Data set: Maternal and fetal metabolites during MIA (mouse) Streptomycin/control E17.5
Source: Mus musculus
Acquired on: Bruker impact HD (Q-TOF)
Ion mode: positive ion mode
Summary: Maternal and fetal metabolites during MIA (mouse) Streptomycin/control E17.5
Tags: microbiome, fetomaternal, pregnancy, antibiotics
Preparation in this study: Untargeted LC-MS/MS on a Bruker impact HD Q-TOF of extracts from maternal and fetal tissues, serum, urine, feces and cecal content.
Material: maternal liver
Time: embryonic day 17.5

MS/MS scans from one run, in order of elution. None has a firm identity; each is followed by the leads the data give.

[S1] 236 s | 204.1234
strong (>30%): 158.1179 [C8H16NO2+ (loss of CH2O2)] 204.1200
medium (5-30%): 86.0950 87.0984 132.0997 145.0180 159.1265 163.0539 167.0232 178.0539
What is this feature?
Ion formula C9H18NO4+; adduct and structure open. Likely class: Carboxylic acids and derivatives. A better scan would help confirm this. Confidence 0.97.

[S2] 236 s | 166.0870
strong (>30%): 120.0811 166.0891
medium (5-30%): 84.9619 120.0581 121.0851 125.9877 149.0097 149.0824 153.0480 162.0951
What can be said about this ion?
Precursor loses CH2O2 to 120.0811. Small ions: 120.0811 C8H10N+. Ranked ion formulas (unconfirmed): C9H12NO2+ (37% of fragment height). If right, neutral C9H11NO2, [M+H]+.

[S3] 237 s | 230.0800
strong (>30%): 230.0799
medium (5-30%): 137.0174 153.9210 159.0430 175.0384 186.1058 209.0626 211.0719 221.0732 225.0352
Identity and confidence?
Ion formula C11H13NNaO3+; adduct and structure open. This ion alone may not settle the call.

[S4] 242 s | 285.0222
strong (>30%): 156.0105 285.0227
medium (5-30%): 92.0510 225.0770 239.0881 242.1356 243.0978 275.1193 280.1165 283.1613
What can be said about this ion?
Tentatively Sulfachloropyridazine, Nc1ccc(S(=O)(=O)Nc2ccc(Cl)nn2)cc1 (C10H9ClN4O2S, [M+H]+). Likely class: Benzene and substituted derivatives. Confidence 0.58.
Chance of each structure for C10H9ClN4O2S [M+H]+: Sulfachloropyridazine, Nc1ccc(S(=O)(=O)Nc2ccc(Cl)nn2)cc1, p=0.58 | Sulfaclozine, Nc1ccc(S(=O)(=O)Nc2cncc(Cl)n2)cc1, p=0.27 | other, p=0.15

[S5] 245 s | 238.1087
strong (>30%): 120.0817 [C8H10N+] 192.1029 [C11H14NO2+ (loss of CH2O2)] 238.1087 [C12H16NO4+ (precursor)]
medium (5-30%): 121.0826 166.0883 167.0953 193.1077 200.0608 220.0969 [C12H14NO3+ (loss of H2O)]
weak (<5%): 164.9836
Identity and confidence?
Tentatively N-lactoyl-phenylalanine, CC(O)C(=O)NC(Cc1ccccc1)C(=O)O (C12H15NO4, [M+H]+). Likely class: Carboxylic acids and derivatives. Confidence 0.53.
Chance of each structure for C12H15NO4 [M+H]+: N-lactoyl-phenylalanine, CC(O)C(=O)NC(Cc1ccccc1)C(=O)O, p=0.53 | 3-hydroxypropionyl phenylalanine, O=C(CCO)NC(Cc1ccccc1)C(=O)O, p=0.07 | other, p=0.40

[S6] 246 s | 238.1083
strong (>30%): 120.0810 [C8H10N+] 192.1014 [C11H14NO2+ (loss of CH2O2)] 238.1089 [C12H16NO4+ (precursor)]
medium (5-30%): 121.0846 166.0879 [C9H12NO2+ (loss of C3H4O2)] 193.1054 220.0976 [C12H14NO3+ (loss of H2O)]
weak (<5%): 167.0900
Identity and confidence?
Tentatively N-lactoyl-phenylalanine, CC(O)C(=O)NC(Cc1ccccc1)C(=O)O (C12H15NO4, [M+H]+). Likely class: Carboxylic acids and derivatives. Confidence 0.55.
Chance of each structure for C12H15NO4 [M+H]+: N-lactoyl-phenylalanine, CC(O)C(=O)NC(Cc1ccccc1)C(=O)O, p=0.55 | 3-hydroxypropionyl phenylalanine, O=C(CCO)NC(Cc1ccccc1)C(=O)O, p=0.07 | other, p=0.38

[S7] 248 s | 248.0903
strong (>30%): 248.0907 [C11H15NNaO4+ (precursor)]
medium (5-30%): 130.0636 [C7H9NNa+] 159.0895 188.0722 [C11H10NO2+ (loss of H5NaO2)] 201.1016 205.1003
weak (<5%): 149.0141 170.0599 [C11H8NO+ (loss of H7NaO3)] 187.0870 229.0987
Best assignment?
Ion C11H15NNaO4+, likely [M+Na]+ of C11H15NO4; structure open. This ion alone may not settle the call. Confidence 0.81.

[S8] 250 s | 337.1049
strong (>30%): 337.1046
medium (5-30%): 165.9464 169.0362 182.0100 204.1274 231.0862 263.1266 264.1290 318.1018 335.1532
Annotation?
No confident match or formula.

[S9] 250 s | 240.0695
strong (>30%): 164.0707 [C9H10NO2+ (loss of C2H4OS)] 212.0744 [C10H14NO2S+ (loss of CO)] 240.0694 [C11H14NO3S+ (precursor)]
medium (5-30%): 120.0804 [C8H10N+] 131.0151 134.0955 [C9H12N+] 192.0665 [C10H10NO3+ (loss of CH4S)]
weak (<5%): 166.0688 [C9H12NS+ (loss of C2H2O3)] 178.0898 197.0252
Identity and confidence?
Tentative composition C11H14NO3S+. Confidence 0.58.
Chance of each structure for C11H13NO3S [M+H]+: CSCCC1C(=O)OCc2ccc(C=O)n21, p=0.10 | other, p=0.90

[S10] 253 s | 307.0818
strong (>30%): 127.0377 181.0484 [C9H9O4+]
medium (5-30%): 169.0159 182.0587 192.0698 193.0704 218.0943 233.0862 260.1515 273.0846
Annotation?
Ion C15H15O7+, likely [M+H]+ of C15H14O7; structure open. Confidence 0.78.

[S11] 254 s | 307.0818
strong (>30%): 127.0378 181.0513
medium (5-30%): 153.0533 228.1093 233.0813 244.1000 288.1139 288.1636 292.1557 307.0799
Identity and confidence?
Tentative composition C15H15O7+.

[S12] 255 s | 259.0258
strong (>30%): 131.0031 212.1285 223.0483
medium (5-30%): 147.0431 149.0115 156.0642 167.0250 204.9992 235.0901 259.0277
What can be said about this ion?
Precursor loses HCl to 223.0483.

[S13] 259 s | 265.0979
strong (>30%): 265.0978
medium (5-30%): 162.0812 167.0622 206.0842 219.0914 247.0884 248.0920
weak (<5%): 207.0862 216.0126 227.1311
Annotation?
Ion C16H13N2O2+, likely [M+H]+ of C16H12N2O2; structure open.

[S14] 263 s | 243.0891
strong (>30%): 243.0885 [C12H11N4O2+ (precursor)]
medium (5-30%): 145.0761 [C9H9N2+ (loss of C3H2N2O2)] 172.0882 [C10H10N3+ (loss of C2HNO2)] 173.0914 198.0663 [C11H8N3O+ (loss of CH3NO)] 216.0789 [C11H10N3O2+ (loss of HCN)]
weak (<5%): 170.0695 197.0764 199.0688 213.0359
Best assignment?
[M+H]+ of C12H10N4O2, probably lumichrome, Cc1cc2nc3[nH]c(=O)[nH]c(=O)c3nc2cc1C. Likely class: Pteridines and derivatives. Confidence 0.84.
Chance of each structure for C12H10N4O2 [M+H]+: lumichrome, Cc1cc2nc3[nH]c(=O)[nH]c(=O)c3nc2cc1C, p=0.84 | other, p=0.16

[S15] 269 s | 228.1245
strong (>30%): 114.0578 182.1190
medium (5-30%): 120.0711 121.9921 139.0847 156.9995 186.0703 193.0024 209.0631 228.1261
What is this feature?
Tentative composition C11H18NO4+.

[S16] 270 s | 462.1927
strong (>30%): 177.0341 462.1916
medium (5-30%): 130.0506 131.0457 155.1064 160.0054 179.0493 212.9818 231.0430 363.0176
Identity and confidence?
Small ions: 130.0506 C5H8NO3+. Ranked ion formulas (unconfirmed): C19H32N3O8S+ (83% of fragment height).

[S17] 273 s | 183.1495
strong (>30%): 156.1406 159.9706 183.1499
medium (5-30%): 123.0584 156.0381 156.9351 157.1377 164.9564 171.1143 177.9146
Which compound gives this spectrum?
Ion formula C10H19N2O+; adduct and structure open. A better scan would help confirm this. Much of the strong signal is not assigned to this ion.

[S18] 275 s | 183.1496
strong (>30%): 156.1389 [C9H18NO+ (loss of HCN)] 183.1489 [C10H19N2O+ (precursor)]
medium (5-30%): 141.9580 157.1458 159.9696
weak (<5%): 93.0560 109.0094 164.0405 166.0043
Identity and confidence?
Ion C10H19N2O+, likely [M+H]+ of C10H18N2O; structure open. A better scan would help confirm this. Confidence 0.91.

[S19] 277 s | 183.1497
strong (>30%): 156.1386 [C9H18NO+ (loss of HCN)] 159.9688 183.1496 [C10H19N2O+ (precursor)]
medium (5-30%): 97.9713 99.0196 113.9620 121.0372 136.9212 141.9602 154.9420
What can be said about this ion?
Ion C10H19N2O+, likely [M+H]+ of C10H18N2O; structure open. A better scan would help confirm this. Confidence 0.85.

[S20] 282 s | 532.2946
strong (>30%): 478.2652 [C26H40NO5S+ (loss of 3 H2O)] 496.2743 [C26H42NO6S+ (loss of 2 H2O)]
medium (5-30%): 126.0206 159.1167 [C12H15+] 335.2412 479.2702 [C23H43O8S+ (loss of C3H3N)] 497.2797 498.2925 514.2823 [C26H44NO7S+ (loss of H2O)] 532.2901 [C26H46NO8S+ (precursor)]
Annotation?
Tentative composition C26H46NO8S+. Confidence 0.70.
Chance of each structure for C26H45NO8S [M+H]+: CCC12CCC(O)CC1C(O)C(O)C1C3CCC(C(C)CCC(=O)NCCS(=O)(=O)O)C3C(O)CC12, p=0.15 | CC(CC(O)C(=O)NCCS(=O)(=O)O)C1CC(O)C2C3C(O)CC4CC(O)CCC4(C)C3CCC12C, p=0.06 | other, p=0.79

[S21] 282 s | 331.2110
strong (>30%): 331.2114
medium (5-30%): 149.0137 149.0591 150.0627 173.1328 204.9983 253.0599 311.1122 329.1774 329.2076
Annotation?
Small ions: 173.1328 C13H17+.

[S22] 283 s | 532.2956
strong (>30%): 496.2751 [C26H42NO6S+ (loss of 2 H2O)]
medium (5-30%): 86.0947 136.0629 208.0737 253.1947 [C19H25+] 284.1484 353.2605 478.2637 [C26H40NO5S+ (loss of 3 H2O)] 497.2735 514.2780
Which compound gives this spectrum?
Tentative composition C26H46NO8S+. Likely class: Steroids and steroid derivatives. Confidence 0.61.
Chance of each structure for C26H45NO8S [M+H]+: CCC12CCC(O)CC1C(O)C(O)C1C3CCC(C(C)CCC(=O)NCCS(=O)(=O)O)C3C(O)CC12, p=0.10 | CC(CC(O)C(=O)NCCS(=O)(=O)O)C1CC(O)C2C3C(O)CC4CC(O)CCC4(C)C3CCC12C, p=0.08 | CC(CCC(=O)NCCS(=O)(=O)O)C1CCC2C3C(O)CC4C(O)C(O)CCC4(C)C3CC(O)C12C, p=0.07 | CC(CC(O)C(=O)NCCS(=O)(=O)O)C1CCC2C3C(O)CC4CC(O)CCC4(C)C3CC(O)C12C, p=0.06 | other, p=0.69

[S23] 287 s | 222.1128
strong (>30%): 110.0585 138.0529 194.1176 [C11H16NO2+ (loss of CO)] 222.1141 [C12H16NO3+ (precursor)]
medium (5-30%): 82.0652 [C5H8N+] 94.0653 [C6H8N+] 120.0807 [C8H10N+] 135.0178 148.1129 [C10H14N+ (loss of C2H2O3)] 195.1204
What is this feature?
Ion C12H16NO3+, likely [M+H]+ of C12H15NO3; structure open. A better scan would help confirm this. Confidence 0.76.

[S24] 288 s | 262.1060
strong (>30%): 244.0954 [C12H15NNaO3+ (loss of H2O)] 262.1066 [C12H17NNaO4+ (precursor)]
medium (5-30%): 149.0155 186.9858
weak (<5%): 128.9885 141.0664 167.0241 208.0667 245.0993 248.1649
Annotation?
Tentative composition C12H17NNaO4+. A better scan would help confirm this. Confidence 0.69.

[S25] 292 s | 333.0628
strong (>30%): 149.0609 [C9H9O2+] 333.0620 [C12H14N4NaO4S+ (precursor)]
medium (5-30%): 105.0329 [C7H5O+] 107.0488 [C7H7O+] 131.0035 133.0987 188.1243 260.9992 331.1260 331.2082
Identity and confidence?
[M+Na]+ of C12H14N4O4S, probably Sulfadimethoxine, COc1cc(NS(=O)(=O)c2ccc(N)cc2)nc(OC)n1. This ion alone may not settle the call. Confidence 0.74.

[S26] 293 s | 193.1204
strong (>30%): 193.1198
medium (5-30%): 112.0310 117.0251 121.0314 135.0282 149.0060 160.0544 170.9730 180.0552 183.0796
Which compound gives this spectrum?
Tentative composition C10H18NaO2+. A better scan would help confirm this.

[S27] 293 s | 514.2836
strong (>30%): 126.0214 [C2H8NO3S+] 208.0615 [C10H10NO4+] 335.2344 460.2567 478.2624 [C26H40NO5S+ (loss of 2 H2O)] 514.2761
medium (5-30%): 336.2394 [C16H34NO6+] 462.2607 479.2697 496.2680
Annotation?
Tentative composition C26H44NO7S+. Likely class: Steroids and steroid derivatives. Confidence 0.70.
Chance of each structure for C26H43NO7S [M+H]+: 7-oxo-taurodeoxycholate, CC(CCC(=O)NCCS(=O)(=O)O)C1CCC2C3C(=O)CC4CC(O)CCC4(C)C3CC(O)C12C, p=0.28 | other, p=0.72

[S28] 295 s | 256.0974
strong (>30%): 182.0977 [C13H12N+ (loss of C2H2O3)] 228.1027 [C14H14NO2+ (loss of CO)]
medium (5-30%): 165.0706 [C13H9+ (loss of C2H5NO3)] 167.0754 171.0483 180.0782 183.1008 190.0524 210.0935 [C14H12NO+ (loss of CH2O2)] 229.1045
Which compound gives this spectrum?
Tentative composition C15H14NO3+. A better scan would help confirm this. Confidence 0.76.

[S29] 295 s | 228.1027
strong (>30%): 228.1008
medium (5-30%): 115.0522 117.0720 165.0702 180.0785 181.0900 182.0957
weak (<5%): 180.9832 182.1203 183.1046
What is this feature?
Ion formula C14H14NO2+; adduct and structure open. A better scan would help confirm this.

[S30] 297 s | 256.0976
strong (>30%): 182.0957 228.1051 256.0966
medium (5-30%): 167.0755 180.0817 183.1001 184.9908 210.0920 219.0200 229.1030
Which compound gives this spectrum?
Tentative composition C15H14NO3+. A better scan would help confirm this.

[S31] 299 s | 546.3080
strong (>30%): 156.0327 [C3H10NO4S+] 492.2805 [C27H42NO5S+ (loss of 3 H2O)] 510.2918 [C27H44NO6S+ (loss of 2 H2O)] 511.2885 528.3094
medium (5-30%): 288.1623 338.2570 [C16H36NO6+] 494.2728 529.3008 534.0968
What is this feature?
Tentatively CC(CCC(=O)NC(CO)CS(=O)(=O)O)C1CCC2C3C(O)CC4CC(O)CCC4(C)C3CC(O)C12C (C27H47NO8S, [M+H]+). A better scan would help confirm this. Confidence 0.61.
Chance of each structure for C27H47NO8S [M+H]+: CC(CCC(=O)NC(CO)CS(=O)(=O)O)C1CCC2C3C(O)CC4CC(O)CCC4(C)C3CC(O)C12C, p=0.61 | other, p=0.39

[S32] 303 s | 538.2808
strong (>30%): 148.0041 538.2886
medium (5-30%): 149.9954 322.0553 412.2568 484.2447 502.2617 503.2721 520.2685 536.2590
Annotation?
Precursor loses H2O to 520.2685, 2 H2O to 502.2617.

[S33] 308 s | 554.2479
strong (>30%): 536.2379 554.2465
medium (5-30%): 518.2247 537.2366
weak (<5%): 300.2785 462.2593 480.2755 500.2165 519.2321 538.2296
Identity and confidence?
Precursor loses H2O to 536.2379, 2 H2O to 518.2247, 3 H2O to 500.2165.

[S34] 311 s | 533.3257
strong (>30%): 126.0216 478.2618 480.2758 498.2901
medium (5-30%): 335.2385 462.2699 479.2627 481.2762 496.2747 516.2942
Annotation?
Tentative composition C26H49N2O7S+.
